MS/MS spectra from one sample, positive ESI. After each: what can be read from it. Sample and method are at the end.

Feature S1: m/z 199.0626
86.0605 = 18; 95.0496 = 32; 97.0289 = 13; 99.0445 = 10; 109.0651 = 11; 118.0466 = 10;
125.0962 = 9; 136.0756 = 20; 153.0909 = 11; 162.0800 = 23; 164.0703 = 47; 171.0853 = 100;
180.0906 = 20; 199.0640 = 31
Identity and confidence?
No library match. No confident formula. Small ions: 136.0756 C8H10NO+, 109.0651 C7H9O+, 95.0496 C6H7O+, 86.0605 C4H8NO+. Retention time: 1.0 min.

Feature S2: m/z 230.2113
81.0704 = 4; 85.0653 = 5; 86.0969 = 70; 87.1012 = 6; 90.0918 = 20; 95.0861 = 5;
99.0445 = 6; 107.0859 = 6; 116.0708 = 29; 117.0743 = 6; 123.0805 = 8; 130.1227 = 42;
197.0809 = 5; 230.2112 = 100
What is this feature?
Likely formula C13H27NO2 ([M+H]+, ion C13H28NO2+). Estimated probability 0.80. Retention time: 1.0 min.
Peak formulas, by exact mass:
81.0704: C6H9+
85.0653: C5H9O+
86.0969: C5H12N+
90.0918: C4H12NO+
95.0861: C7H11+
99.0445: C5H7O2+
107.0859: C8H11+
116.0708: C5H10NO2+
130.1227: C7H16NO+
230.2112: C13H28NO2+ precursor

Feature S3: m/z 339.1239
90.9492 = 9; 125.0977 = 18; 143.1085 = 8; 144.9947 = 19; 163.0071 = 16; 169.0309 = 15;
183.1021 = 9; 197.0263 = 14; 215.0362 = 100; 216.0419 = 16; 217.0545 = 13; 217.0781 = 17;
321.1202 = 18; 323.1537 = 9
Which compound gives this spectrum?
Reads as iron adduct ion (FeC16H27O4+). A better scan would help confirm this. Estimated probability 0.73. Retention time: 1.0 min.

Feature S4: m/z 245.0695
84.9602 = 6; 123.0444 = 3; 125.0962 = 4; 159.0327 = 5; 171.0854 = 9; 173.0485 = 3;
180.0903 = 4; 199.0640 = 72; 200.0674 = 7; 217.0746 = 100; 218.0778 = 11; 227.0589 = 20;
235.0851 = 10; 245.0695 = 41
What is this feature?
Reads as metal adduct ion. Estimated probability 0.85. Retention time: 1.0 min.

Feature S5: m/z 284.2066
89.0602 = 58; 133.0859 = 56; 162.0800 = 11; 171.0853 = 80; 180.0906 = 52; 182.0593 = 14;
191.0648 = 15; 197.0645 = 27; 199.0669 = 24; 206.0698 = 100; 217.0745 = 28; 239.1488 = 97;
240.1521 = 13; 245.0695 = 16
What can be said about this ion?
The ion is C12H30NO6+. A better scan would help confirm this. Retention time: 1.0 min.

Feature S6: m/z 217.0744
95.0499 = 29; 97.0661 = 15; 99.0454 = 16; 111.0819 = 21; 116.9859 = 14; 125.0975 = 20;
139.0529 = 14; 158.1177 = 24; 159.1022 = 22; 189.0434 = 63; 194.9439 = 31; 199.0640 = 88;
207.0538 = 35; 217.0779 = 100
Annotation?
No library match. No confident formula. Losses from the precursor: H2O to 199.0640, C2H4 to 189.0434. Small ions: 95.0499 C6H7O+. Retention time: 1.0 min.

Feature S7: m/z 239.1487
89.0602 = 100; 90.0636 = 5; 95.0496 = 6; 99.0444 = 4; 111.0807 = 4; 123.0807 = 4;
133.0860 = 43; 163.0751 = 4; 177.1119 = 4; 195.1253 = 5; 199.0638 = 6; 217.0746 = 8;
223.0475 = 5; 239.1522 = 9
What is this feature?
[M+H]+ of C10H22O6; a weak lead is pentaethylene glycol, OCCOCCOCCOCCOCCO or something close to it. Estimated probability 0.58. Retention time: 1.0 min.
Possible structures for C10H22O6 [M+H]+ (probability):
pentaethylene glycol, OCCOCCOCCOCCOCCO 43%
other 57%
Peak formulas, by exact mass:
89.0602: C4H9O2+
95.0496: C6H7O+
99.0444: C5H7O2+
111.0807: C7H11O+
133.0860: C6H13O3+
177.1119: C8H17O4+ loss of C2H6O2

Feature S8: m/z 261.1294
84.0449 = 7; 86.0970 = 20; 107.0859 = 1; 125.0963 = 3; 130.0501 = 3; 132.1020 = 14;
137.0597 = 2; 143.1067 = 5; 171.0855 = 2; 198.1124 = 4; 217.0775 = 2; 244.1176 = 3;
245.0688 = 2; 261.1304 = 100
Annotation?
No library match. No confident formula. Small ions: 107.0859 C8H11+. Retention time: 1.0 min.

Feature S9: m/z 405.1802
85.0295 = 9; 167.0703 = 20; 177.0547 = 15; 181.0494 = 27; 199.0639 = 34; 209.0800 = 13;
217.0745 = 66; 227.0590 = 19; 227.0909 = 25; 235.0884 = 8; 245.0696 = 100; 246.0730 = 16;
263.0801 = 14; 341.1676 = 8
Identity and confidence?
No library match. Candidate ion formulas, none certain: C16H29N4O6S+ (83% of fragment height). Retention time: 1.0 min.

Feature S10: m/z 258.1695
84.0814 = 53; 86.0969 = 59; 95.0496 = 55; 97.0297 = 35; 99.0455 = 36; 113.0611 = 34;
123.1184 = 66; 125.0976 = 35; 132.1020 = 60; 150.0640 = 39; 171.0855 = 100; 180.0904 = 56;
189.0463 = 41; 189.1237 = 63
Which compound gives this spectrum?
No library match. No confident formula. Small ions: 132.1020 C6H14NO2+, 95.0496 C6H7O+, 86.0969 C5H12N+, 84.0814 C5H10N+. Retention time: 1.0 min.

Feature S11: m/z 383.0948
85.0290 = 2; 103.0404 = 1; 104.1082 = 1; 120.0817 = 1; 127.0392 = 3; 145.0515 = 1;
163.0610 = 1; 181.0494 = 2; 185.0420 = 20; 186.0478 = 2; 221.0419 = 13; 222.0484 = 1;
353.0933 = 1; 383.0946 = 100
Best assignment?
[M+Na]+ of C15H20O10; probably Benzoic acid + 1O, 2MeO, O-Hex, COc1cc(C(=O)OC2OC(CO)C(O)C(O)C2O)cc(OC)c1O or a near isomer. Likely class: Tannins. Estimated probability 0.82. Retention time: 1.0 min.
Possible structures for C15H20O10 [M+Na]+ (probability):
Benzoic acid + 1O, 2MeO, O-Hex, COc1cc(C(=O)OC2OC(CO)C(O)C(O)C2O)cc(OC)c1O 13%
Glucosyringic acid, COc1cc(C(=O)O)cc(OC)c1OC1OC(CO)C(O)C(O)C1O 4%
other 83%
Peak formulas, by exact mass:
85.0290: C4H5O2+
127.0392: C6H7O3+
181.0494: C9H9O4+
185.0420: C6H10NaO5+
221.0419: C9H10NaO5+
383.0946: C15H20NaO10+ precursor

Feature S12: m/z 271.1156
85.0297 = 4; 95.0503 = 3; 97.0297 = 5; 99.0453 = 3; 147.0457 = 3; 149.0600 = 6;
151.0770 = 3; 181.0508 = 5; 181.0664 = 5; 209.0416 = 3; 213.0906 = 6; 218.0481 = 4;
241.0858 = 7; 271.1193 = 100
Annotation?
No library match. No confident formula. Retention time: 1.1 min.

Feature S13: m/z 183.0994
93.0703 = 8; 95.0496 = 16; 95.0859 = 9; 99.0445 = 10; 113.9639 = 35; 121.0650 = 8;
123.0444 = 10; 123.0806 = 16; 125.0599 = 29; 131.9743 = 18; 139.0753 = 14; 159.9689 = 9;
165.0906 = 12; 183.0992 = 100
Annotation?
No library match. No confident formula. Small ions: 125.0599 C7H9O2+, 123.0444 C7H7O2+. Retention time: 1.1 min.

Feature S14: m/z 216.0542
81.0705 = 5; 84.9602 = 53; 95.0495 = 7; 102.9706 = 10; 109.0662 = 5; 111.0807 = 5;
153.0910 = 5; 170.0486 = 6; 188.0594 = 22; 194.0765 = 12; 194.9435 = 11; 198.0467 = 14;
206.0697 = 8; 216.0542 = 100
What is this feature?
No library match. Candidate ion formulas, none certain: C6H16ClNO3P+ (40% of fragment height). Losses from the precursor: CO to 188.0594, CH2O2 to 170.0486. Small ions: 111.0807 C7H11O+, 95.0495 C6H7O+, 81.0705 C6H9+. Retention time: 1.1 min.

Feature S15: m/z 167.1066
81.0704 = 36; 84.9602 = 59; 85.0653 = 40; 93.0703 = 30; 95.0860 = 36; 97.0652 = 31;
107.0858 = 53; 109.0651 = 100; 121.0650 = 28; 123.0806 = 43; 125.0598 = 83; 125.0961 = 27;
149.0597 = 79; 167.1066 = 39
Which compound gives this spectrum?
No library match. No confident formula. Losses from the precursor: C3H6 to 125.0598, C2H6O to 121.0650, C2H4O2 to 107.0858. Small ions: 125.0598 C7H9O2+, 121.0650 C8H9O+, 109.0651 C7H9O+, 107.0858 C8H11+, 97.0652 C6H9O+, 95.0860 C7H11+, 93.0703 C7H9+, 85.0653 C5H9O+, 81.0704 C6H9+. Retention time: 1.1 min.

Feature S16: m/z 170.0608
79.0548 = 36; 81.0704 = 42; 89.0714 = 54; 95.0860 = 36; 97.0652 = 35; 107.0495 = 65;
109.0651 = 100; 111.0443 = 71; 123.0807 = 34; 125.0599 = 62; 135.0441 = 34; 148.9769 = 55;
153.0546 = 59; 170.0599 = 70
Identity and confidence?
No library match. No confident formula. Small ions: 95.0860 C7H11+, 89.0714 C3H9N2O+. Retention time: 1.1 min.

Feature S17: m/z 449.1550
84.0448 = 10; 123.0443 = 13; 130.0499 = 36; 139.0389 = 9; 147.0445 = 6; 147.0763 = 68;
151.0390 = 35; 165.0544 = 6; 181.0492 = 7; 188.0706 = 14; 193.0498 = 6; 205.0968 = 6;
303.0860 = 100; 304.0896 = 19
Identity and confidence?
Likely formula C21H24N2O9 ([M+H]+, ion C21H25N2O9+). Estimated probability 0.88. Retention time: 1.1 min.
Possible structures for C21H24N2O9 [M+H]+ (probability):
NC(=O)CCC(NCc1c(O)cc(O)c2c1OC(c1ccc(O)c(O)c1)C(O)C2)C(=O)O (in silico) 15%
other 85%
Peak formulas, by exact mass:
84.0448: C4H6NO+
123.0443: C7H7O2+
130.0499: C5H8NO3+
139.0389: C7H7O3+
147.0445: C9H7O2+
147.0763: C5H11N2O3+
151.0390: C8H7O3+
165.0544: C9H9O3+
181.0492: C9H9O4+
188.0706: C11H10NO2+
193.0498: C10H9O4+
205.0968: C11H13N2O2+
303.0860: C16H15O6+

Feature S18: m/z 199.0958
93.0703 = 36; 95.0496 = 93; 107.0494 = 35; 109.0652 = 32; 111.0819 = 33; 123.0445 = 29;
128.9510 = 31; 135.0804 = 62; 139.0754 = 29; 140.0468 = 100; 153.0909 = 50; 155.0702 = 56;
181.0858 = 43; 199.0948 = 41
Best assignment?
Likely formula C10H14O4 ([M+H]+, ion C10H15O4+). A better scan would help confirm this. Estimated probability 0.87. Retention time: 1.2 min.
Peak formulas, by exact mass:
93.0703: C7H9+
95.0496: C6H7O+
107.0494: C7H7O+ loss of C3H8O3
109.0652: C7H9O+ loss of C3H6O3
123.0445: C7H7O2+ loss of C3H8O2
139.0754: C8H11O2+ loss of C2H4O2
140.0468: C7H8O3+•
153.0909: C9H13O2+ loss of CH2O2
155.0702: C8H11O3+ loss of C2H4O
181.0858: C10H13O3+ loss of H2O
199.0948: C10H15O4+ precursor

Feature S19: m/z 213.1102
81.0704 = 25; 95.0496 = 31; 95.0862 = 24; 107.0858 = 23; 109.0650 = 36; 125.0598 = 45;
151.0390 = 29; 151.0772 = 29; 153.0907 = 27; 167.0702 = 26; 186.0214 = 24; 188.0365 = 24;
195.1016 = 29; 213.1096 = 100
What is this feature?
Tentative composition C9H18NaO4+. The call may need more than this one scan. Retention time: 1.2 min.

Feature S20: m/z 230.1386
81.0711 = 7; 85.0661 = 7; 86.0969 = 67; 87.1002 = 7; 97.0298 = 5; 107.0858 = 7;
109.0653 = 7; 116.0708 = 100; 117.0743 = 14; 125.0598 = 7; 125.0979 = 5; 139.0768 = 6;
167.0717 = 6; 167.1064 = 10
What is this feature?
The ion is C11H20NO4+. A better scan would help confirm this. Estimated probability 0.98. Retention time: 1.2 min.
Peak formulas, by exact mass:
107.0858: C8H11+
109.0653: C7H9O+
125.0598: C7H9O2+
167.1064: C10H15O2+ loss of CH5NO2

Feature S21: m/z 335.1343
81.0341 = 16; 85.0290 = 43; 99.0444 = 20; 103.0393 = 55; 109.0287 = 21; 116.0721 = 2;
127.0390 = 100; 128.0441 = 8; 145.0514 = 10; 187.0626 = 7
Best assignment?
Likely formula C14H22O9 ([M+H]+, ion C14H23O9+). Estimated probability 0.76. Retention time: 1.2 min.
Peak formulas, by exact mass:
81.0341: C5H5O+
85.0290: C4H5O2+
99.0444: C5H7O2+
103.0393: C4H7O3+
109.0287: C6H5O2+
127.0390: C6H7O3+

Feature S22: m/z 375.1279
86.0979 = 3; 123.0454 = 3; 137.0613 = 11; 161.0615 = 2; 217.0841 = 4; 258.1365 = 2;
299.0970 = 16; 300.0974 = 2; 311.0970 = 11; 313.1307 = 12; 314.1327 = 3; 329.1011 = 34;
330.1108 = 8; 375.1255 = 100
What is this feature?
Tentative composition C14H24NaO10+. A better scan would help confirm this. Retention time: 1.2 min.

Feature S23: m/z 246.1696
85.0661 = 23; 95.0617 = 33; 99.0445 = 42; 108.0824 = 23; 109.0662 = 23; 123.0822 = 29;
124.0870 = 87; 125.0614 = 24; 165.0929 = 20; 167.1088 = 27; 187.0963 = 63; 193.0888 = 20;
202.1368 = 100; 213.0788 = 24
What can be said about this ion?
Tentative composition C12H24NO4+. Retention time: 1.2 min.

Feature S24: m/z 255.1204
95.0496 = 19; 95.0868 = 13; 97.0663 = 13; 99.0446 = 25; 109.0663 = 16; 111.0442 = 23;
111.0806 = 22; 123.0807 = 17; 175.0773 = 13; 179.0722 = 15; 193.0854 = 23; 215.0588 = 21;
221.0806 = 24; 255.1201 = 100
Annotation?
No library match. No confident formula. Small ions: 111.0806 C7H11O+, 99.0446 C5H7O2+. Retention time: 1.2 min.

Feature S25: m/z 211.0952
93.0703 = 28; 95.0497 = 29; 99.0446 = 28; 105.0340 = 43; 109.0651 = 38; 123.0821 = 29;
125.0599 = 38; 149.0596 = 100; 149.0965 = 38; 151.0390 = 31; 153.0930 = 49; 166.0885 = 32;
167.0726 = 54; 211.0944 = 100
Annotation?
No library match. No confident formula. Small ions: 149.0965 C10H13O+, 125.0599 C7H9O2+, 109.0651 C7H9O+, 99.0446 C5H7O2+, 95.0497 C6H7O+, 93.0703 C7H9+. Retention time: 1.2 min.

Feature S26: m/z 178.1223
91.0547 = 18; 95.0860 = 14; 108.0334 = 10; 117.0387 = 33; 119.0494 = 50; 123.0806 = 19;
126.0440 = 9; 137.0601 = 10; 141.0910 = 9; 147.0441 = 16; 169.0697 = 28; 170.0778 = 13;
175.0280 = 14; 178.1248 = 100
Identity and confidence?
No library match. No confident formula. Losses from the precursor: C3H9N to 119.0494. Small ions: 95.0860 C7H11+, 91.0547 C7H7+. Retention time: 1.3 min.

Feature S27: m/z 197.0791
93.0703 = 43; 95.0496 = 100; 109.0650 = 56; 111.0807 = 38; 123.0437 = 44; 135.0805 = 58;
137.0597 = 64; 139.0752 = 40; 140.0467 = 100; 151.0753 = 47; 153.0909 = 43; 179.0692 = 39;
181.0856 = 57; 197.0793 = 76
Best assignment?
Tentative composition C8H14NaO4+. A better scan would help confirm this. Retention time: 1.3 min.

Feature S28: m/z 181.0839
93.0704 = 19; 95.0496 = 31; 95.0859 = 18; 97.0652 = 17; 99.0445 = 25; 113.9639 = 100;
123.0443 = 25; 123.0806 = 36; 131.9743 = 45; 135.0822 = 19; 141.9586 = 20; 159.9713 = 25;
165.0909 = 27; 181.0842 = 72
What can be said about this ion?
Tentative composition C8H14NaO3+. The call may need more than this one scan. Retention time: 1.3 min.

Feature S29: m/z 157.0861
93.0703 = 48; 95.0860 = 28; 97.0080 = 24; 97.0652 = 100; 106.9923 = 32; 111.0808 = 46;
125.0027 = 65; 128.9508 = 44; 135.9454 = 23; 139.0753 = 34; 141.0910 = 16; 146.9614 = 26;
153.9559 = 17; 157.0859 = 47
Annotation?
Likely formula C8H12O3 ([M+H]+, ion C8H13O3+). Estimated probability 0.90. Retention time: 1.3 min.
Peak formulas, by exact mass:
93.0703: C7H9+ loss of CH2O2 + H2O
95.0860: C7H11+ loss of CH2O3
97.0652: C6H9O+ loss of C2H4O2
111.0808: C7H11O+ loss of CH2O2
139.0753: C8H11O2+ loss of H2O
157.0859: C8H13O3+ precursor

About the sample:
Listed for the study as a whole: Homo sapiens, environmental samples
Instrument: Orbitrap (Q-Exactive)
Preparation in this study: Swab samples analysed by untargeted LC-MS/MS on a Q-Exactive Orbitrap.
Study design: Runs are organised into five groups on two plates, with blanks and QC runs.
Sample metadata: material: swab
Accession: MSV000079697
